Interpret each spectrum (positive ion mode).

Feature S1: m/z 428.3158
strong (>30%): 120.0810 [C8H10N+] 166.0860 [C9H12NO2+]
weak (<5%): 67.0551 [C5H7+] 79.8684 87.9844 95.0858 131.0490 [C9H7O+]
Assignment: A weak lead: FA 18:2 amide of phenylalanine, C27H41NO3, [M+H]+. Estimated probability 0.50. Retention 5.9 min.

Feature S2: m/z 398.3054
strong (>30%): 136.0757 [C8H10NO+]
medium (5-30%): 67.0550 [C5H7+] 81.0706 [C6H9+] 91.0548 [C7H7+] 119.0495 [C8H7O+] 121.0651 [C8H9O+]
weak (<5%): 95.0861 [C7H11+] 138.0912 [C8H12NO+]
Assignment: A weak lead: FA 18:3 amide of tyramine, C26H39NO2, [M+H]+. Estimated probability 0.51. Retention 5.3 min.

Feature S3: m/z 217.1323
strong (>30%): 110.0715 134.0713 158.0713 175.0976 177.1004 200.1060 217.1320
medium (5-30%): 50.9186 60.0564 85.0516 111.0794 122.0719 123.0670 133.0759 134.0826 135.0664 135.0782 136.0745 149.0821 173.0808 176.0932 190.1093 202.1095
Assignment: Neutral losses: NH3 to 200.1060. Fragments with one fitting formula: 133.0759 C8H9N2+. Retention 7.8 min.

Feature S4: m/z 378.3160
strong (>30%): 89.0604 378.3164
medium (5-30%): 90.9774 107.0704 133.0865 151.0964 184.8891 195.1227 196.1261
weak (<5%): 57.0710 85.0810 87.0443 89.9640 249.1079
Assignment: Fragments with one fitting formula: 133.0865 C6H13O3+, 107.0704 C4H11O3+, 89.0604 C4H9O2+, 87.0443 C4H7O2+, 57.0710 C4H9+. Possible markers: 133.0865 (polyethylene glycol unit), 89.0604 (polyethylene glycol unit). Retention 6.6 min.

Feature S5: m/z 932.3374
strong (>30%): 121.0649 [C8H9O+] 201.0542 325.1059 462.1901 488.1701
medium (5-30%): 103.0546 [C8H7+] 137.0599 [C8H9O2+] 152.0703 [C8H10NO2+] 164.0705 [C9H10NO2+] 175.0755 [C11H11O2+] 233.0598 237.0900 265.0862 272.1274 282.0876 291.0637 293.0815 297.1125 313.0846 323.0923 442.1282 460.1763 625.2538
weak (<5%): 93.0702 189.0540 210.0761 [C10H12NO4+] 316.1189 364.1182
Assignment: C46H54N5O14S+; most likely C46H53N5O14S as [M+H]+. No structure assigned. Estimated probability 0.72. Retention 2.1 min.
Candidates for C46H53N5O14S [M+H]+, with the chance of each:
COc1cc(C(SCC(NC(=O)CCC(N)C(=O)O)C(=O)NCC(=O)O)C2C(=O)N(CCc3ccc(O)cc3)C(c3ccc(O)c(OC)c3)C2C(=O)NCCc2ccc(O)cc2)ccc1O (in silico) 0.06
COc1cc(C=C(C(=O)NCCc2ccc(O)cc2)C(C(=O)NCCc2ccc(O)cc2)C(SCC(NC(=O)CCC(N)C(=O)O)C(=O)NCC(=O)O)c2ccc(O)c(OC)c2)ccc1O (in silico) 0.05
not listed 0.89

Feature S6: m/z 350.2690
strong (>30%): 90.0554 [C3H8NO2+]
medium (5-30%): 67.0549 [C5H7+] 67.9102 79.0548 [C6H7+] 81.0704 [C6H9+] 89.0601 93.0702 [C7H9+] 95.0859 [C7H11+] 107.0856 [C8H11+] 109.1011 [C8H13+] 121.1012 [C9H13+] 149.1324 [C11H17+] 151.0964 227.1999 [C14H27O2+] 243.2102 [C18H27+] 261.2210 [C18H29O+ (loss of C3H7NO2)] 350.2690 [C21H36NO3+ (precursor)]
weak (<5%): 154.1490 178.9656 191.8700
Assignment: A weak lead: FA 18:3 amide of alanine, C21H35NO3, [M+H]+. Estimated probability 0.60. Retention 5.0 min.

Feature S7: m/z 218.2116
strong (>30%): 218.2112 [C12H28NO2+ (precursor)]
medium (5-30%): 88.0763 [C4H10NO+] 102.0917 [C5H12NO+] 106.0865 [C4H12NO2+] 194.9821 200.2010 [C12H26NO+ (loss of H2O)]
weak (<5%): 57.0707 [C4H9+] 70.0657 [C4H8N+] 71.0862 [C5H11+] 79.1085 86.0970 [C5H12N+] 128.9509 176.9715 211.8164
Assignment: [M+H]+ of C12H27NO2; best candidate, uncertain: 2-[2-hydroxyethyl(octyl)amino]ethanol, CCCCCCCCN(CCO)CCO. Class: Organonitrogen compounds. Estimated probability 0.56. Retention 1.9 min.
Candidates, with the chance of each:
2-[2-hydroxyethyl(octyl)amino]ethanol, CCCCCCCCN(CCO)CCO as [M+H]+ 0.56
Dodecanoic acid, CCCCCCCCCCCC(=O)O as [M+NH4]+ 0.07
not listed 0.37

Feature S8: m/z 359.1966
strong (>30%): 144.0806 [C10H10N+] 180.0803 [C13H10N+] 286.1800 [C18H24NO2+ (loss of C2H3NO2)] 342.1692 [C20H24NO4+ (loss of NH3)] 359.1963 [C20H27N2O4+ (precursor)]
medium (5-30%): 83.0860 [C6H11+] 130.0649 [C9H8N+] 146.0600 [C9H8NO+] 168.0809 [C12H10N+] 182.0954 188.0705 [C11H10NO2+] 196.0756 [C13H10NO+] 210.0548 260.1443 [C19H18N+ (loss of CH9NO4)] 282.1480 [C18H20NO2+ (loss of C2H7NO2)] 284.1646 [C18H22NO2+ (loss of C2H5NO2)] 296.1642 [C19H22NO2+ (loss of CH5NO2)] 306.1479 [C20H20NO2+ (loss of 2 H2O + NH3)] 324.1590 [C20H22NO3+ (loss of H2O + NH3)]
weak (<5%): 55.0551 61.0486 67.0549 [C5H7+] 69.0704 [C5H9+] 80.1051 156.0803 170.0959 [C12H12N+] 245.9634 278.1524
Assignment: C20H27N2O4+; most likely C20H26N2O4 as [M+H]+. No structure assigned. Estimated probability 0.75. Retention 1.9 min.
Candidates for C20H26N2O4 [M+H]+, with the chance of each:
O=C(O)CCCCCCCC1NC(C(=O)O)Cc2c1[nH]c1ccccc21 (in silico) 0.15
not listed 0.85

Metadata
Organism: Solanum tuberosum
Instrument: Orbitrap
Extract: methanol with 1% acetic acid
Material: tuber skin (periderm)
Repository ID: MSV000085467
